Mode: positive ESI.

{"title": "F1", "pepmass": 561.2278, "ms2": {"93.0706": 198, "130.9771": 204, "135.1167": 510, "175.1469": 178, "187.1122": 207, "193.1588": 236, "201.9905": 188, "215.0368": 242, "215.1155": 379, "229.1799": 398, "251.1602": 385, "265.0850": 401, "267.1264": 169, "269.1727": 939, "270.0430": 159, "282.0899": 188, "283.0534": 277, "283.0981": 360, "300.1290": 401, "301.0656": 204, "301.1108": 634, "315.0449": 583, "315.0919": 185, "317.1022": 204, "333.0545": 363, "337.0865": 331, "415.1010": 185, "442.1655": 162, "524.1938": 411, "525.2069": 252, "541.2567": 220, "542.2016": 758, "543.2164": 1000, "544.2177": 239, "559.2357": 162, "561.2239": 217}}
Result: Low-mass fragments fit 135.1167 C10H15+, 93.0706 C7H9+. tR 2.1 min.

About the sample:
Organism or sample type: Stachybotrys
MS platform: Xevo G2 Q-Tof
Study design: Saprobic Stachybotrys fungi isolated from semi-arid regions of Brazil were cultured with different additives, likely to induce spirolactam/spirolactone metabolites. Each treatment has a matching blank (medium) sample.
Dataset: Stachybotrys at
